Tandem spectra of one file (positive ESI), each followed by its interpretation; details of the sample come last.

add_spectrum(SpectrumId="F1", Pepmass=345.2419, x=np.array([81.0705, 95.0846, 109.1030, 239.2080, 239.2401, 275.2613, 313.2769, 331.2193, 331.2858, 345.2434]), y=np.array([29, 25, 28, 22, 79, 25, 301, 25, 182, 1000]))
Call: Best ion formula, uncertain: C20H34NaO3+. Another ion of the same compound would help confirm this. tR 586 s.

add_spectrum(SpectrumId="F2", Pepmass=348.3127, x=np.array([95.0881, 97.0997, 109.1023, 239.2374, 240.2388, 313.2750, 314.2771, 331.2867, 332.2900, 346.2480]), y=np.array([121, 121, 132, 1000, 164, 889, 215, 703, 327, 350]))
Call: Tentatively the lipid MG 16:0 (C19H38O4, [M+NH4]+). Confidence 0.54. tR 588 s.
Peak formulas, by exact mass: m/z 331.2867 C19H39O4+ (NH3 lost) | m/z 313.2750 C19H37O3+ (H2O + NH3 lost) | m/z 239.2374 C16H31O+ (C3H11NO3 lost) | m/z 109.1023 C8H13+ | m/z 95.0881 C7H11+

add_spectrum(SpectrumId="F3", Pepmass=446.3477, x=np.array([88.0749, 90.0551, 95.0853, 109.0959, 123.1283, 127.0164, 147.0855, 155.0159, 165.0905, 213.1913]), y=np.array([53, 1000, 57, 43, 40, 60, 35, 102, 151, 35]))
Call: Best ion formula, uncertain: C24H48NO6+. This scan alone may not settle the call. Confidence 0.72. tR 592 s.
Peak formulas, by exact mass: m/z 165.0905 C10H13O2+ | m/z 95.0853 C7H11+ | m/z 90.0551 C3H8NO2+ | m/z 88.0749 C4H10NO+

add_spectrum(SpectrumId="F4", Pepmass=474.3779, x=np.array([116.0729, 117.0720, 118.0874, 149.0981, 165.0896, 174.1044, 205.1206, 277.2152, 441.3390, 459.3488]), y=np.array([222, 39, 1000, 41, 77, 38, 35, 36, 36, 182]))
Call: Best ion formula, uncertain: C26H52NO6+. This scan alone may not settle the call. Confidence 0.81. tR 594 s.
Peak formulas, by exact mass: m/z 149.0981 C10H13O+ | m/z 118.0874 C5H12NO2+ | m/z 116.0729 C5H10NO2+

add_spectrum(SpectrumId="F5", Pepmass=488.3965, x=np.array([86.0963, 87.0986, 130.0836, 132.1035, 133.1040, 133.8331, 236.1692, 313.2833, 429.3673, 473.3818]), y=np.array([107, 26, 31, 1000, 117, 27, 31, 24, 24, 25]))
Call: Best ion formula, uncertain: C27H54NO6+. Confidence 0.81. tR 596 s.
Peak formulas, by exact mass: m/z 132.1035 C6H14NO2+ | m/z 86.0963 C5H12N+

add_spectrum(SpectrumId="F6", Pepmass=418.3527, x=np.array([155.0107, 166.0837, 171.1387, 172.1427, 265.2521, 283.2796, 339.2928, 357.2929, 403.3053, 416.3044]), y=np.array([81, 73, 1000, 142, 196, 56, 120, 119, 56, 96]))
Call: Tentative formulas, best first: C23H48NO5+ 0.19. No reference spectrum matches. tR 604 s.

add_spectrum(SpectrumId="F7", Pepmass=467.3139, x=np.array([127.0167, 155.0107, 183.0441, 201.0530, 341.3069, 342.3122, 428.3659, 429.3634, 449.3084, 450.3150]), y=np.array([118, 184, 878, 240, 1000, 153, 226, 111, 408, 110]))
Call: Likely formula C23H47O7P ([M+H]+, ion C23H48O7P+). Class: Glycerophospholipids. Confidence 0.88. tR 610 s.
Possible structures for C23H47O7P [M+H]+ (probability): 0.15 CCCCCCCCCCCCCCCCCC(=O)OCC(O)COP(=O)(O)OCC (in silico) | 0.06 CCCCCCCCCCCCCCCCCC(=O)OCC(O)COP(=O)(OC)OC (in silico) | 0.79 not listed
Peak formulas, by exact mass: m/z 449.3084 C23H46O6P+ (H2O lost) | m/z 341.3069 C21H41O3+ (C2H7O4P lost) | m/z 201.0530 C5H14O6P+ | m/z 155.0107 C3H8O5P+ | m/z 127.0167 C2H8O4P+

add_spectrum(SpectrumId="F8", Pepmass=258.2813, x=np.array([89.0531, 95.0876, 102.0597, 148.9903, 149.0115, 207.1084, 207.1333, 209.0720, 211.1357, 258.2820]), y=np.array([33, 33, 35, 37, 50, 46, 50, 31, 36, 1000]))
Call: Best ion formula, uncertain: C16H36NO+. This scan alone may not settle the call. tR 614 s.

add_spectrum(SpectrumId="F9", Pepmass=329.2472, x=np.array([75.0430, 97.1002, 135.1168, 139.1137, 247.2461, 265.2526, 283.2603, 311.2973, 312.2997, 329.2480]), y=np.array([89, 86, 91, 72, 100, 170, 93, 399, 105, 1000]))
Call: Best ion formula, uncertain: C20H34NaO2+. Another ion of the same compound would help confirm this. tR 618 s.

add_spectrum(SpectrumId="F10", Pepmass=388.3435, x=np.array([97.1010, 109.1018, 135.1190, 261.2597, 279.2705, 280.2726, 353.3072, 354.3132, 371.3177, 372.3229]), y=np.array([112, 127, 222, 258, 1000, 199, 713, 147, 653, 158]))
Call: Tentatively the lipid MG 19:1 (C22H42O4, [M+NH4]+). Confidence 0.85. tR 620 s.
Peak formulas, by exact mass: m/z 371.3177 C22H43O4+ (NH3 lost) | m/z 353.3072 C22H41O3+ (H2O + NH3 lost) | m/z 279.2705 C19H35O+ (C3H11NO3 lost) | m/z 261.2597 C19H33+ (C3H13NO4 lost) | m/z 135.1190 C10H15+ | m/z 109.1018 C8H13+ | m/z 97.1010 C7H13+

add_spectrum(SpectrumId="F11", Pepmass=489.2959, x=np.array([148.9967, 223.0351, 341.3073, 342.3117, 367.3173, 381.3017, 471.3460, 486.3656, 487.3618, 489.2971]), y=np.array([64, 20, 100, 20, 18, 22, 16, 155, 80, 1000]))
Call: Best ion formula, uncertain: C23H47NaO7P+. This scan alone may not settle the call. tR 625 s.

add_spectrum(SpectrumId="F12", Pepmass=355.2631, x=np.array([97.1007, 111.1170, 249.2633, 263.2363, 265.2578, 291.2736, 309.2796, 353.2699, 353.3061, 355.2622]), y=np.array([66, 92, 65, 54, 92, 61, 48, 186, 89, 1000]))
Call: Best ion formula, uncertain: C22H36NaO2+. Another ion of the same compound would help confirm this. tR 633 s.

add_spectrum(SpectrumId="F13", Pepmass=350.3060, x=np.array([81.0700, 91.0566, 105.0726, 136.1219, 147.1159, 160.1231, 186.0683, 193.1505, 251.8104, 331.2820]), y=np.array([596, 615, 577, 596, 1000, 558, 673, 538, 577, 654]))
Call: Best ion formula, uncertain: C22H40NO2+. This scan alone may not settle the call. tR 634 s.

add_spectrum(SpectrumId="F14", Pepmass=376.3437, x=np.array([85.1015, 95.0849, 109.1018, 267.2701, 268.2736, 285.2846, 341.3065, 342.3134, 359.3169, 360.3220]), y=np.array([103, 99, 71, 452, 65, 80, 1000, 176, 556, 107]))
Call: Likely the lipid MG 18:0 (C21H42O4, [M+NH4]+). Confidence 0.73. tR 638 s.
Peak formulas, by exact mass: m/z 359.3169 C21H43O4+ (NH3 lost) | m/z 341.3065 C21H41O3+ (H2O + NH3 lost) | m/z 267.2701 C18H35O+ (C3H11NO3 lost) | m/z 109.1018 C8H13+ | m/z 95.0849 C7H11+ | m/z 85.1015 C6H13+

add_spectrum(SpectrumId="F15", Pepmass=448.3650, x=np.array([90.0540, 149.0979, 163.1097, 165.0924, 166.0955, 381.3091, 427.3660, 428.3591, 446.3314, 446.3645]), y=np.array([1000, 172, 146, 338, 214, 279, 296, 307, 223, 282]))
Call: Mass differences fit HF to 428.3591. By mass alone: 90.0540 C3H8NO2+. Formula: undetermined. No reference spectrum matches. tR 642 s.

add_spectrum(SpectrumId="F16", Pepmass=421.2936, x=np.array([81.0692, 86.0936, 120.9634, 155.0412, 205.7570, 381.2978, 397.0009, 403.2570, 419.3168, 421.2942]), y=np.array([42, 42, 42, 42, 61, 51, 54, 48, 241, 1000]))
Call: Formula: undetermined. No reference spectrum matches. tR 649 s.

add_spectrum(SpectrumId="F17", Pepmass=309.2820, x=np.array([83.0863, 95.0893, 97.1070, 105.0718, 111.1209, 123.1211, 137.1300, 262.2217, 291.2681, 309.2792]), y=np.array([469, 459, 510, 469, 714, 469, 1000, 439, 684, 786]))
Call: Best ion formula, uncertain: C20H37O2+. Much of the strong signal is not assigned to this ion. tR 651 s.

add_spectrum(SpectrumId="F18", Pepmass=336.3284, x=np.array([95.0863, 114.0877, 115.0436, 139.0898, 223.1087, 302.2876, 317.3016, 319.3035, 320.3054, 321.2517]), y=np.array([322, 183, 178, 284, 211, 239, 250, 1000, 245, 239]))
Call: Best ion formula, uncertain: C22H42NO+. tR 653 s.

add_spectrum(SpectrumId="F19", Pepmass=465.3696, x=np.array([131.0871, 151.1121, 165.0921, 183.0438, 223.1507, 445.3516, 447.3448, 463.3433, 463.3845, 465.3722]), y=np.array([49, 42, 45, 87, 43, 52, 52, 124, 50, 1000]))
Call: Best ion formula, uncertain: C30H50NaO2+. Another ion of the same compound would help confirm this. tR 655 s.

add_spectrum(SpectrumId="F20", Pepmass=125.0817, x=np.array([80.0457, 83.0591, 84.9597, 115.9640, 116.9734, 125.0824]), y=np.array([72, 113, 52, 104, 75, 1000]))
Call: Best ion formula, uncertain: C5H9N4+. This scan alone may not settle the call. tR 660 s.

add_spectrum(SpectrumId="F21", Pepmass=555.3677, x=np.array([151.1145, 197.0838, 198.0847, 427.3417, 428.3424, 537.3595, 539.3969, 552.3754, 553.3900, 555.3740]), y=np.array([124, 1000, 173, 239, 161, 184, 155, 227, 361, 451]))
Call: Best ion formula, uncertain: C34H51O6+. This scan alone may not settle the call. Confidence 0.80. tR 661 s.
Peak formulas, by exact mass: m/z 555.3740 C34H51O6+ precursor | m/z 537.3595 C34H49O5+ (H2O lost) | m/z 197.0838 C10H13O4+ | m/z 151.1145 C10H15O+

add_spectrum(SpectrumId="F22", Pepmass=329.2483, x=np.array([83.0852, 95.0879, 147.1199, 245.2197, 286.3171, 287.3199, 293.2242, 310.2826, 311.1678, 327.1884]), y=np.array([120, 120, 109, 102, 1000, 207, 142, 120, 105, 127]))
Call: By mass alone: 95.0879 C7H11+, 83.0852 C6H11+. Formula: undetermined. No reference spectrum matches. tR 670 s.

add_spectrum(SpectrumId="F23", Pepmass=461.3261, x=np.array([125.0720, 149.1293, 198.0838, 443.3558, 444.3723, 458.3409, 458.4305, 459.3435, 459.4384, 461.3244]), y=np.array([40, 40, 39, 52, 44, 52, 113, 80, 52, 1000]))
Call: Best ion formula, uncertain: C26H46NaO5+. Another ion of the same compound would help confirm this. tR 670 s.

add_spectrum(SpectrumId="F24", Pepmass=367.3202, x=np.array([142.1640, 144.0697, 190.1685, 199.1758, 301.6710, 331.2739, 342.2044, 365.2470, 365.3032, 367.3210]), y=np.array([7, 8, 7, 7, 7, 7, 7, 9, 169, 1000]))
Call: The ion is C21H44NaO3+. Another ion of the same compound would help confirm this. tR 673 s.

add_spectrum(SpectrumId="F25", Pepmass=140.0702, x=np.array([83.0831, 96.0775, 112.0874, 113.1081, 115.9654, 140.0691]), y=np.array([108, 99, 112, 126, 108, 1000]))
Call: Best ion formula, uncertain: C5H11NNaO2+. Another ion of the same compound would help confirm this. tR 673 s.

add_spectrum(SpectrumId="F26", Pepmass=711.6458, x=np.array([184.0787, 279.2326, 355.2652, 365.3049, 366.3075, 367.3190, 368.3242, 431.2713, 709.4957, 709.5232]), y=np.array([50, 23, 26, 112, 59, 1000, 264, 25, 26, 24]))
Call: Best ion formula, uncertain: C42H88NaO6+. Confidence 0.89. tR 674 s.

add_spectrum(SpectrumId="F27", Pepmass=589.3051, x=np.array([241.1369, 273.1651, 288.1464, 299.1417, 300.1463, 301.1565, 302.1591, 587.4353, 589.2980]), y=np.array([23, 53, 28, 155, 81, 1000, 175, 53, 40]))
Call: Tentatively CCC1=C(C)C(=O)NC1=Cc1[nH]c(Cc2[nH]c(CC3=NC(=O)C(C)=C3CC)c(CCC(=O)O)c2C)c(C)c1CCC(=O)O or a related isomer (C33H40N4O6, [M+H]+). Class: Tetrapyrroles and derivatives. Confidence 0.50. tR 676 s.
Possible structures for C33H40N4O6 [M+H]+ (probability): 0.25 CCC1=C(C)C(=Cc2[nH]c(Cc3[nH]c(C=C4NC(=O)C(CC)=C4C)c(C)c3CCC(=O)O)c(CCC(=O)O)c2C)NC1=O | 0.20 CCC1=C(C)C(=Cc2[nH]c(Cc3[nH]c(C=C4NC(=O)C(C)=C4CC)c(C)c3CCC(=O)O)c(CCC(=O)O)c2C)NC1=O | 0.06 CCC1=C(C)C(=O)N=C1Cc1[nH]c(Cc2[nH]c(CC3=NC(=O)C(C)=C3CC)c(C)c2CCC(=O)O)c(CCC(=O)O)c1C | 0.04 CCC1=C(C)C(=O)NC1=Cc1[nH]c(Cc2[nH]c(CC3=NC(=O)C(C)=C3CC)c(CCC(=O)O)c2C)c(C)c1CCC(=O)O | 0.45 not listed
Peak formulas, by exact mass: m/z 301.1565 C17H21N2O3+ | m/z 300.1463 C14H22NO6+ | m/z 273.1651 C21H21+

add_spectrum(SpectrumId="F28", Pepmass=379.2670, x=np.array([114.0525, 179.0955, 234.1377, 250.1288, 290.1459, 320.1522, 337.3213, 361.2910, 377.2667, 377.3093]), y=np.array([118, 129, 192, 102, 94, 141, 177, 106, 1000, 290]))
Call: Best ion formula, uncertain: C24H36NaO2+. Another ion of the same compound would help confirm this. tR 680 s.

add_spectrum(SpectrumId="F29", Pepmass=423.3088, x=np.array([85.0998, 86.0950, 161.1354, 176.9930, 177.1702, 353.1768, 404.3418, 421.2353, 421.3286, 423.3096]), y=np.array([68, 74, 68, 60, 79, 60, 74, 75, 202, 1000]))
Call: Formula: undetermined. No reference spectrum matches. tR 681 s.

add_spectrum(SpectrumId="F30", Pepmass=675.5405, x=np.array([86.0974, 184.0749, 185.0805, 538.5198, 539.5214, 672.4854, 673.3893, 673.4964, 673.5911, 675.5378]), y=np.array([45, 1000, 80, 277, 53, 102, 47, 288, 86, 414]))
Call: Tentatively the lipid SM 32:1;O2 (C37H75N2O6P, [M+H]+). Confidence 0.58. tR 685 s.
Peak formulas, by exact mass: m/z 86.0974 C5H12N+

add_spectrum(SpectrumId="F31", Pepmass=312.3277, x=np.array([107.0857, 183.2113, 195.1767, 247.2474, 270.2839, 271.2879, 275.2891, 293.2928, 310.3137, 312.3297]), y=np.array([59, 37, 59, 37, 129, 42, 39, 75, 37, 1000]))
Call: Best ion formula, uncertain: C20H42NO+. tR 687 s.

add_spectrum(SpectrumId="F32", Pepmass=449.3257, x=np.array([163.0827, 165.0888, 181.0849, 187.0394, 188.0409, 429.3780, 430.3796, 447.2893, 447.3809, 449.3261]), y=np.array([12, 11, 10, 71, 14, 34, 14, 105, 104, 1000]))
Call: Best ion formula, uncertain: C25H46NaO5+. Another ion of the same compound would help confirm this. tR 688 s.

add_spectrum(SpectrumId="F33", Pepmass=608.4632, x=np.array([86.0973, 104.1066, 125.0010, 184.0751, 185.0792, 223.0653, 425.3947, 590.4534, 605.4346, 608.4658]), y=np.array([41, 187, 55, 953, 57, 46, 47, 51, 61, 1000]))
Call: Likely the lipid LPC 24:0 (C32H66NO7P, [M+H]+). Confidence 0.74. tR 688 s.
Peak formulas, by exact mass: m/z 608.4658 C32H67NO7P+ precursor | m/z 590.4534 C32H65NO6P+ (H2O lost) | m/z 125.0010 C2H6O4P+ | m/z 104.1066 C5H14NO+ | m/z 86.0973 C5H12N+

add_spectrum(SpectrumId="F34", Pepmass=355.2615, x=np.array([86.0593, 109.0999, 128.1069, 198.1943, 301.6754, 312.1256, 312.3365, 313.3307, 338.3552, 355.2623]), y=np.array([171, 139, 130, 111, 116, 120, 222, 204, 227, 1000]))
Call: Best ion formula, uncertain: C22H36NaO2+. This scan alone may not settle the call. tR 692 s.

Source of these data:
Species: Mus musculus
Mass spectrometer: maXis
Preparation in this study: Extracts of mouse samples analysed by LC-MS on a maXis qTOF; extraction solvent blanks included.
This injection: model: MUP-uPA; genotype: Cd8a knockout
Title: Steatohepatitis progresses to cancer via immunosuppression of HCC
